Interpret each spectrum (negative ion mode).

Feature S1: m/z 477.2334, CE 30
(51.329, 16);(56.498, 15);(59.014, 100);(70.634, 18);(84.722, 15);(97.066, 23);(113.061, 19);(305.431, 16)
Ion formula probably C22H37O11-. The spectrum may be mixed. Elutes at 10.5 min.
Peaks:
113.061: C6H9O2-
97.066: C6H9O-
59.014: C2H3O2-

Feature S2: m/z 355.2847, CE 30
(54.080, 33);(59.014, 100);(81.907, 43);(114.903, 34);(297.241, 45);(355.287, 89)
Composition C21H39O4-; not identified further. The spectrum may be mixed. Elutes at 10.6 min.

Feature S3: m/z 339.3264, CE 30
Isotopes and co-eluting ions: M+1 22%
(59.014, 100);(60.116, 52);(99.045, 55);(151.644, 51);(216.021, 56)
Ion formula probably C22H43O2-. Some main peaks are unassigned, so the spectrum may be mixed. Elutes at 10.6 min.

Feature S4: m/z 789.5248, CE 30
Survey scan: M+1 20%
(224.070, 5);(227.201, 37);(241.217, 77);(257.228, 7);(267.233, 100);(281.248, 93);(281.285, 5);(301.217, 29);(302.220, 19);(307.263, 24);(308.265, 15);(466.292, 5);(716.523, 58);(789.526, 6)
[M-H]- of PE 40:7, C45H76NO8P. What was isolated is the M+1 isotope of that ion. Elutes at 10.6 min.

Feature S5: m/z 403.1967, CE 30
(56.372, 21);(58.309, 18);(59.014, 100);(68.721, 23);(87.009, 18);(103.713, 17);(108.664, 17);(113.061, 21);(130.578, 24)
Composition C19H31O9-; not identified further. The spectrum may be mixed. Elutes at 10.6 min.
Peaks:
113.061: C6H9O2-
87.009: C3H3O3-
59.014: C2H3O2-

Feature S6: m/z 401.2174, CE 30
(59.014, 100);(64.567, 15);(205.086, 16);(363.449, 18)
Composition C20H33O8-; not identified further. The spectrum may be mixed. Elutes at 10.6 min.
Peaks:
205.086: C12H13O3-
59.014: C2H3O2-

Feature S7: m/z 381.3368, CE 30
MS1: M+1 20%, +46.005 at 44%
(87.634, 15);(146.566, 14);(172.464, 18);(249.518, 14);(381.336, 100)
Ion formula probably C24H45O3-. This scan alone may not settle the call. Elutes at 10.6 min.

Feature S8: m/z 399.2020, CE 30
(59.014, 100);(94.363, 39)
Composition C20H31O8-; not identified further. This scan alone may not settle the call. The spectrum may be mixed. Elutes at 10.6 min.
Peaks:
59.014: C2H3O2-

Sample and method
Organism or sample type: Caenorhabditis elegans
Instrument: Thermo Orbitrap ID-X Tribrid
Method: negative mode lipidomics, C18
Time: day 1 adult
Medium: NGM plates with OP50, 51 mM NaCl
Genotype: wild type
Material: whole worms (day 1 adults)
Run details: sample source: C.Elegans tissue
Data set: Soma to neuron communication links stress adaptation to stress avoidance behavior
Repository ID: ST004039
